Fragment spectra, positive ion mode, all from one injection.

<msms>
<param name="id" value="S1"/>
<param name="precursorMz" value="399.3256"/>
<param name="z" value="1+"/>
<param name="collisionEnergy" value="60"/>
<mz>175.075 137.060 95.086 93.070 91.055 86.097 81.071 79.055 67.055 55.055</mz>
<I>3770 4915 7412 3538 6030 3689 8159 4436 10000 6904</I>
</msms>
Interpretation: Fragments with one fitting formula: 95.086 C7H11+, 93.070 C7H9+, 91.055 C7H7+, 86.097 C5H12N+, 81.071 C6H9+, 79.055 C6H7+. Often a marker: 91.055 (benzyl or tropylium), 86.097 (leucine or isoleucine immonium); isomers are possible. Retention time: 9.8 min.

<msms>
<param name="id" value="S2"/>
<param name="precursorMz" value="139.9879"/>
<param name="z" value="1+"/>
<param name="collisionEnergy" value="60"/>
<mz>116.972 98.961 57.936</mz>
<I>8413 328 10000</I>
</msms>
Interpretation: Likely inorganic or metal-containing ion. Retention time: 10.6 min.

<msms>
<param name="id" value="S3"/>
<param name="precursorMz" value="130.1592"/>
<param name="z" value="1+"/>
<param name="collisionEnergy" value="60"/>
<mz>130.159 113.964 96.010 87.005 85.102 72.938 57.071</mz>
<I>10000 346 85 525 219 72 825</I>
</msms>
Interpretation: Best ion formula, uncertain: C8H20N+. Retention time: 9.8 min.
Annotated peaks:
  57.071 C4H9+ (loss of C4H11N)
  85.102 C6H13+ (loss of C2H7N)
  130.159 C8H20N+ (precursor)

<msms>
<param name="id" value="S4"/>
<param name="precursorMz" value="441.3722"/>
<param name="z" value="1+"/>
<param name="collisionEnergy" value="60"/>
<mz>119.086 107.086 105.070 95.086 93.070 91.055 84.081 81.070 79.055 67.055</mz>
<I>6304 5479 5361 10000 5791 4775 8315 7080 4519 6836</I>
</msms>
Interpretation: Fragments with one fitting formula: 119.086 C9H11+, 107.086 C8H11+, 105.070 C8H9+, 95.086 C7H11+, 93.070 C7H9+, 91.055 C7H7+, 84.081 C5H10N+, 81.070 C6H9+, 79.055 C6H7+. Often a marker: 91.055 (benzyl or tropylium), 84.081 (lysine or pipecolate immonium); isomers are possible. The spectrum may be mixed. Retention time: 10.0 min.

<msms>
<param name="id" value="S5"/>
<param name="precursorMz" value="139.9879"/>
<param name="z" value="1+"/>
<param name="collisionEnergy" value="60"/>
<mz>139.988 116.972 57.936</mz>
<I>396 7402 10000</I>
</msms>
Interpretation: Likely inorganic or metal-containing ion. Retention time: 10.0 min.

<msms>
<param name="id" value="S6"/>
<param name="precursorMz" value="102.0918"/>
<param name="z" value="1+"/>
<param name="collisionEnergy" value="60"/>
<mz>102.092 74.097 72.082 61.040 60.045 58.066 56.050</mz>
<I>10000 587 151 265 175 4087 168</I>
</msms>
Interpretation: Neutral losses: CO to 74.097. Fragments with one fitting formula: 74.097 C4H12N+. Retention time: 10.9 min.

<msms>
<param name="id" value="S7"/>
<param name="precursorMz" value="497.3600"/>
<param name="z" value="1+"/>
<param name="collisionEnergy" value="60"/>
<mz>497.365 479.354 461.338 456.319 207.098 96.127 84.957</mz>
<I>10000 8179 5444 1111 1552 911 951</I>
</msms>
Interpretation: Best ion formula, uncertain: C30H50NaO4+. A better scan would help confirm this. Retention time: 9.7 min.

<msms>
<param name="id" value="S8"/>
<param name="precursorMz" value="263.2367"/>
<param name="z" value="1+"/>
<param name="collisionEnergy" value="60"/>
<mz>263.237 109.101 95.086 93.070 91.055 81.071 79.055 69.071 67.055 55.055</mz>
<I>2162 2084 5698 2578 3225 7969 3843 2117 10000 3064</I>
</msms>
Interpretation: Ion formula C18H31O+; adduct and structure open. Likely class: Fatty Acyls. Retention time: 10.3 min.
Annotated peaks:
  55.055 C4H7+
  67.055 C5H7+
  69.071 C5H9+
  79.055 C6H7+
  81.071 C6H9+
  91.055 C7H7+
  93.070 C7H9+
  95.086 C7H11+
  109.101 C8H13+
  263.237 C18H31O+ (precursor)

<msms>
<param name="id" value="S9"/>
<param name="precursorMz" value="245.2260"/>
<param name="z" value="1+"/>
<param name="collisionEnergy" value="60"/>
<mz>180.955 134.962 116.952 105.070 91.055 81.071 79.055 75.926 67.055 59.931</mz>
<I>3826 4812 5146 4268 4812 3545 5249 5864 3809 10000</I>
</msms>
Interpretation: Best ion formula, uncertain: C18H29+. Retention time: 10.6 min.
Annotated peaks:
  67.055 C5H7+
  79.055 C6H7+
  81.071 C6H9+
  91.055 C7H7+
  105.070 C8H9+

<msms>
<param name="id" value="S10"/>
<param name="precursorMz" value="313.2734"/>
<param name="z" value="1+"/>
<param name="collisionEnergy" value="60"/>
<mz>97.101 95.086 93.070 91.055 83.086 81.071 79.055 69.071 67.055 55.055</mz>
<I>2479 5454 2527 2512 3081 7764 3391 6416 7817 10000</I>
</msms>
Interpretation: A weak lead: FA 18:1;O methyl ester, C19H36O3, [M+H]+. Retention time: 10.5 min.
Annotated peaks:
  55.055 C4H7+
  67.055 C5H7+
  69.071 C5H9+
  79.055 C6H7+
  81.071 C6H9+
  83.086 C6H11+
  91.055 C7H7+
  93.070 C7H9+
  95.086 C7H11+
  97.101 C7H13+

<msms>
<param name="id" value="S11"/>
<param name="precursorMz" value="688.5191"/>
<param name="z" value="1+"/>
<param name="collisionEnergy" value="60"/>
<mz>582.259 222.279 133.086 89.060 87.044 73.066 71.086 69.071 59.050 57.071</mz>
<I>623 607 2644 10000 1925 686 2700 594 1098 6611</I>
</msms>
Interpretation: Tentatively CCCCCCCCCCCCOCCOCCOCCOCCOCCOCCOCCOCCOCCOCCOCCO or a related isomer (C34H70O12, [M+NH4]+). Retention time: 10.1 min.
Candidates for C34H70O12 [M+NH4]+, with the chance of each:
  CCCCCCCCCCCCOCCOCCOCCOCCOCCOCCOCCOCCOCCOCCOCCO 0.55
  other 0.45
Annotated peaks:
  57.071 C4H9+
  59.050 C3H7O+
  69.071 C5H9+
  71.086 C5H11+
  73.066 C4H9O+
  87.044 C4H7O2+
  89.060 C4H9O2+
  133.086 C6H13O3+

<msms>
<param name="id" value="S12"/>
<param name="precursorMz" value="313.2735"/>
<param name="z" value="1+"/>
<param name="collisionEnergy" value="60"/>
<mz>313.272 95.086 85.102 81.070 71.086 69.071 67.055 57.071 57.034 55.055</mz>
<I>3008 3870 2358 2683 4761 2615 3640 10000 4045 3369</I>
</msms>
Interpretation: Probably MG 16:0, C19H38O4, as [M+H-H2O]+. Retention time: 10.8 min.
Annotated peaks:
  55.055 C4H7+
  57.034 C3H5O+
  57.071 C4H9+
  67.055 C5H7+
  69.071 C5H9+
  71.086 C5H11+
  81.070 C6H9+
  85.102 C6H13+
  95.086 C7H11+
  313.272 C19H37O3+ (precursor)

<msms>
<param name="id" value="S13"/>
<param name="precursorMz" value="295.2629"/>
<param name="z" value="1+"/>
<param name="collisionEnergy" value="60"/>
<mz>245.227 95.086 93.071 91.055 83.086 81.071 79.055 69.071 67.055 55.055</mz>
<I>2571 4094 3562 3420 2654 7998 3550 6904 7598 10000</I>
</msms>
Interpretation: A weak lead: FA 18:1;O methyl ester, C19H36O3, [M+H-H2O]+. Retention time: 10.4 min.
Annotated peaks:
  55.055 C4H7+
  67.055 C5H7+
  69.071 C5H9+
  79.055 C6H7+
  81.071 C6H9+
  83.086 C6H11+
  91.055 C7H7+
  93.071 C7H9+
  95.086 C7H11+
  245.227 C18H29+ (loss of CH6O2)

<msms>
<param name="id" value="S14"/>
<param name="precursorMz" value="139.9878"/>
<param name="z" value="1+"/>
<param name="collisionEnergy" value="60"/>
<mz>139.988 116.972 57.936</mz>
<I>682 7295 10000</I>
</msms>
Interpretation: Likely inorganic or metal-containing ion. Retention time: 10.2 min.

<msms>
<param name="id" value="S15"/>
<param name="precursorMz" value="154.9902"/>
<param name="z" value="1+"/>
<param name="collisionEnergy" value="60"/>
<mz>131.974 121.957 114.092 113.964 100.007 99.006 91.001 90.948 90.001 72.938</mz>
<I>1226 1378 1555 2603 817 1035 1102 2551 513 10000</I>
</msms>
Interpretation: Likely inorganic or metal-containing ion. Retention time: 10.6 min.

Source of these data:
Sample origin: Rattus norvegicus
MS platform: Thermo Q Exactive Orbitrap
Time: 2 weeks
Material: feces
Health: CCl4-induced liver fibrosis
Dose: 100 mg/kg body weight
Run details: treatment: 40% CCl4 + corn oil(Two times each week)
Title: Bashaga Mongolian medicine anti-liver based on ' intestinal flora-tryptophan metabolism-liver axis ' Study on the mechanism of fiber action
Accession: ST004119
